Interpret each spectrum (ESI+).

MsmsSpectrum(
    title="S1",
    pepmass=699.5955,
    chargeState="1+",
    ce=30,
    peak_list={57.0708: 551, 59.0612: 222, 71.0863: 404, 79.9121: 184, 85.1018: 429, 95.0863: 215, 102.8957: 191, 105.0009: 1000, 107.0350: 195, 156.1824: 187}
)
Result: By mass alone: 95.0863 C7H11+, 85.1018 C6H13+, 71.0863 C5H11+. RT = 692 s

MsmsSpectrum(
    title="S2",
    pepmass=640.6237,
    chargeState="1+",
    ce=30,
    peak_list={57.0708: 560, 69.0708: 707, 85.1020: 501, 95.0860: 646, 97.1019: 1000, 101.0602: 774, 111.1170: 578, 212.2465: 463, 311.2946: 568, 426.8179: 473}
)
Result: Ion formula probably C40H82NO4+. RT = 694 s.
Assigned peaks: m/z 57.0708 C4H9+; m/z 69.0708 C5H9+; m/z 85.1020 C6H13+; m/z 95.0860 C7H11+; m/z 97.1019 C7H13+; m/z 101.0602 C5H9O2+; m/z 111.1170 C8H15+

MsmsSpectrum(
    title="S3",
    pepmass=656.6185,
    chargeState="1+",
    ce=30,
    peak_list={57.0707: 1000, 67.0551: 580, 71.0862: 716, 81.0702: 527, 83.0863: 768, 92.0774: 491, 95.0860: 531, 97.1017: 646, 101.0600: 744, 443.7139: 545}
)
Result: Ion C40H82NO5+, likely [M+NH4]+ of C40H78O5; structure open. Class: Glycerolipids. Confidence 0.88. RT = 701 s.
Assigned peaks: m/z 57.0707 C4H9+; m/z 67.0551 C5H7+; m/z 71.0862 C5H11+; m/z 81.0702 C6H9+; m/z 83.0863 C6H11+; m/z 95.0860 C7H11+; m/z 97.1017 C7H13+; m/z 101.0600 C5H9O2+
Possible structures for C40H78O5 [M+NH4]+ (probability): 12% [(2S)-3-methoxy-2-octadecanoyloxypropyl] octadecanoate, CCCCCCCCCCCCCCCCCC(=O)OCC(COC)OC(=O)CCCCCCCCCCCCCCCCC; 88% something else

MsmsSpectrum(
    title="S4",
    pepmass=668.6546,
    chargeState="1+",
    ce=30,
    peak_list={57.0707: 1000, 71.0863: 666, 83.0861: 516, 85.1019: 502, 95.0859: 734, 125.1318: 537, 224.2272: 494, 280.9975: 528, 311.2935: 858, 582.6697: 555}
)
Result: Ion formula probably C42H86NO4+. RT = 703 s

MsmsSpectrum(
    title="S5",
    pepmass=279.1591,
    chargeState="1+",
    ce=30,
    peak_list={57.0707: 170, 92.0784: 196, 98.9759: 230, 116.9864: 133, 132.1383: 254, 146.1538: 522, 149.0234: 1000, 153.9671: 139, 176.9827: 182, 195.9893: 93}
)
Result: Tentatively Dibutyl phthalate, CCCCOC(=O)c1ccccc1C(=O)OCCCC or a related isomer (C16H22O4, [M+H]+). Much of the strong signal is not assigned to this ion. RT = 709 s

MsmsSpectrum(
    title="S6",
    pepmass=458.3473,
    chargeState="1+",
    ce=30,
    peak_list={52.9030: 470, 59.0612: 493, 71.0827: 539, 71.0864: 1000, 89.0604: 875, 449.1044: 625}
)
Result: Ion formula probably C25H48NO6+. This spectrum alone may not be enough to confirm it. Much of the strong signal is not assigned to this ion. RT = 710 s

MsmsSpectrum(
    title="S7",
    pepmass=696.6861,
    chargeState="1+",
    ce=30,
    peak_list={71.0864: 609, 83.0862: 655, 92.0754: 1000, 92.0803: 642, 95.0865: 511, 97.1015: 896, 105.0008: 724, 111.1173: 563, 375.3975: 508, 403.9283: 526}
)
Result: Ion formula probably C44H90NO4+. Confidence 0.64. RT = 711 s.
Assigned peaks: m/z 71.0864 C5H11+; m/z 83.0862 C6H11+; m/z 95.0865 C7H11+; m/z 97.1015 C7H13+; m/z 111.1173 C8H15+

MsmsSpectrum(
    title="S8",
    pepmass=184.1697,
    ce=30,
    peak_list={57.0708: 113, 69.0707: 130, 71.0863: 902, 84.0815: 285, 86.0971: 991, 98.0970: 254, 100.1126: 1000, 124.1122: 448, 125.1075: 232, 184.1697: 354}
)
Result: Ion C11H22NO+, likely [M+H]+ of C11H21NO; structure open. Confidence 0.84. The spectrum may be mixed. RT = 715 s.
Assigned peaks: m/z 57.0708 C4H9+ loss of C7H13NO; m/z 69.0707 C5H9+ loss of C6H13NO; m/z 71.0863 C5H11+ loss of C6H11NO; m/z 84.0815 C5H10N+ loss of C6H12O; m/z 86.0971 C5H12N+ loss of C6H10O; m/z 98.0970 C6H12N+ loss of C5H10O; m/z 100.1126 C6H14N+ loss of C5H8O; m/z 124.1122 C8H14N+ loss of C3H8O; m/z 184.1697 precursor

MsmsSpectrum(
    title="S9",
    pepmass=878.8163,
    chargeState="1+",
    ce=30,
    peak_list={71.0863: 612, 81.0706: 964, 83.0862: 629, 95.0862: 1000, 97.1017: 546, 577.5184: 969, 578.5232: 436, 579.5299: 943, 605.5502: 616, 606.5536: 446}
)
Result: Ion C55H108NO6+, likely [M+NH4]+ of C55H104O6; structure open. RT = 720 s

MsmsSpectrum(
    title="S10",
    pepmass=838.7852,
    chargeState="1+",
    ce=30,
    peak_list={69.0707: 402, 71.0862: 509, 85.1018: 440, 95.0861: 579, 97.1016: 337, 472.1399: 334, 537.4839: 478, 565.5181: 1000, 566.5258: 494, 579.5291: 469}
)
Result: Composition C52H104NO6+; not identified further. RT = 720 s

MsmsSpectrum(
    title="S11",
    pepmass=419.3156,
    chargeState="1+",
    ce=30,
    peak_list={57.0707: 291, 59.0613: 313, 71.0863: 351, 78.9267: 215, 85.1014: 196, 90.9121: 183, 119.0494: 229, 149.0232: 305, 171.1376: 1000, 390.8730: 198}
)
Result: Ion formula probably C26H43O4+. This spectrum alone may not be enough to confirm it. RT = 729 s

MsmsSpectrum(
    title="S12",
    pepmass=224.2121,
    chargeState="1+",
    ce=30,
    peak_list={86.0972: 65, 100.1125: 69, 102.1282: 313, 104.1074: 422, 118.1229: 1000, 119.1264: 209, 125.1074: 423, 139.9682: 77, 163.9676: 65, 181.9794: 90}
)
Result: Composition C13H26N3+; not identified further. Another ion of the same compound would help confirm this. Much of the strong signal is not assigned to this ion. RT = 731 s

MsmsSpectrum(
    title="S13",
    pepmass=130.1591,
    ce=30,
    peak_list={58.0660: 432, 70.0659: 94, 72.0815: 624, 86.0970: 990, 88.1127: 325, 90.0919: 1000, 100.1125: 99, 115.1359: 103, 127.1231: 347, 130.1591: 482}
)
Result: Composition C8H20N+; not identified further. Class: Organonitrogen compounds. Confidence 0.95. RT = 751 s.
Assigned peaks: m/z 58.0660 C3H8N+ loss of C5H12; m/z 72.0815 C4H10N+ loss of C4H10; m/z 86.0970 C5H12N+ loss of C3H8; m/z 88.1127 C5H14N+ loss of C3H6; m/z 100.1125 C6H14N+ loss of C2H6; m/z 130.1591 precursor
Possible structures for C8H20N [M]+ (probability): 6% diethyl-methyl-propylazanium, CCC[N+](C)(CC)CC; 4% Tetraethylammonium, CC[N+](CC)(CC)CC; 90% something else

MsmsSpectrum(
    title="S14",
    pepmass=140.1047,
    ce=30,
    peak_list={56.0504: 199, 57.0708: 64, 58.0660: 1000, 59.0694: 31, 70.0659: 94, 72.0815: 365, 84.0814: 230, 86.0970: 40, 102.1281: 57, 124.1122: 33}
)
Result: Ion formula probably C6H15NNaO+. Confidence 0.79. The spectrum may be mixed. RT = 758 s.
Assigned peaks: m/z 56.0504 C3H6N+ loss of C3H9NaO; m/z 57.0708 C4H9+ loss of C2H6NNaO; m/z 58.0660 C3H8N+ loss of C3H7NaO; m/z 70.0659 C4H8N+ loss of C2H7NaO; m/z 72.0815 C4H10N+ loss of C2H5NaO; m/z 84.0814 C5H10N+ loss of CH5NaO
Possible structures for C6H15NO [M+Na]+ (probability): 10% N,N-Diethylethanolamine, CCN(CC)CCO; 90% something else

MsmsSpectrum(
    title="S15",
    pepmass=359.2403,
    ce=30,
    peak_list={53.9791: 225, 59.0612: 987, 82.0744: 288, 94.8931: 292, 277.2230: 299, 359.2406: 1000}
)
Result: Ion formula probably C17H36NaO6+. Another ion of the same compound would help confirm this. Much of the strong signal is not assigned to this ion. RT = 769 s

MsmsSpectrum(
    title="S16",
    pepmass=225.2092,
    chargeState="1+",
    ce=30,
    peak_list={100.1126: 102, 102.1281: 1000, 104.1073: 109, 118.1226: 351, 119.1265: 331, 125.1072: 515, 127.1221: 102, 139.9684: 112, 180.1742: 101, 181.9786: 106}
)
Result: By mass alone: 102.1281 C6H16N+, 100.1126 C6H14N+. RT = 780 s

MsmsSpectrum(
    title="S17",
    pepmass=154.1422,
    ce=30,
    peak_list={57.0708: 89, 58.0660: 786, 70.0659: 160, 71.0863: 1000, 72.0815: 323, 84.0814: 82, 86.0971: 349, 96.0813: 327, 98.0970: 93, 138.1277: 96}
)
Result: Composition C9H17N2+; not identified further. What was isolated is the M+1 isotope of that ion. Confidence 0.96. RT = 793 s

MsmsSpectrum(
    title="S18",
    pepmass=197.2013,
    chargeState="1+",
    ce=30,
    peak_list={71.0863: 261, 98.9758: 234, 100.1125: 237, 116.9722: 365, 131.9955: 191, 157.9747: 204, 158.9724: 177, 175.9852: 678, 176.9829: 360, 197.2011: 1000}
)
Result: Composition C12H25N2+; not identified further. This scan alone may not settle the call. Much of the strong signal is not assigned to this ion. RT = 811 s

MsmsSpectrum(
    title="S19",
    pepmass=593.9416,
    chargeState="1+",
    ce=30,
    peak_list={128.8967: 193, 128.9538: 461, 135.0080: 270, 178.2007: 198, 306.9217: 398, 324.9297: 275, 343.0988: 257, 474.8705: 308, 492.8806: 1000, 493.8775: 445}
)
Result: Reads as inorganic or metal-containing ion. Confidence 0.65. RT = 816 s

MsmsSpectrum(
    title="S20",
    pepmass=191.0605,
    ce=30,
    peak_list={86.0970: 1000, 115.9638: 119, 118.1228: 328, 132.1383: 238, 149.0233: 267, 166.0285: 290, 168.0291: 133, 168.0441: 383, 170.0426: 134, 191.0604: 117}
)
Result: By mass alone: 86.0970 C5H12N+. RT = 824 s

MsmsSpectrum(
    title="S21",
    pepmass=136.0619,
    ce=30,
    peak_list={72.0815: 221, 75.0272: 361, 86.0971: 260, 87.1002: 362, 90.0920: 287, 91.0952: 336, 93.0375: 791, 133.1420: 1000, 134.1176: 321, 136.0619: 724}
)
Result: Unassigned. The spectrum may be mixed. RT = 831 s

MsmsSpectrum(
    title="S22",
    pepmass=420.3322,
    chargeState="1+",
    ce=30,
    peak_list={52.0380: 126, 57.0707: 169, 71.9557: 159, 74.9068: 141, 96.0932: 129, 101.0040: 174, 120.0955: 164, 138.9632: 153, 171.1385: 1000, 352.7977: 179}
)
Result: By mass alone: 171.1385 C10H19O2+. Candidate ion formulas, none certain: C22H46NO6+ (22% of fragment height). RT = 847 s

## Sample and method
Source: Homo sapiens
Instrument: Thermo Q Exactive Orbitrap
Study design: Untargeted lipidomics of three human cell types (THP1, K562 and mobilized peripheral blood CD34+ cells) at baseline, focusing on phospholipids relevant to endosomal antiviral immunity. The design compares cell types, each with three replicates, in both ionisation polarities.
Material: cultured cells
Strain: mobilized peripheral blood CD34+ cells
This injection: group: mPB-CD34+; chromatography: Reversed phase; ACQUITY UPLC HSS T3 (150 x 2.1mm,1.8um)
Study: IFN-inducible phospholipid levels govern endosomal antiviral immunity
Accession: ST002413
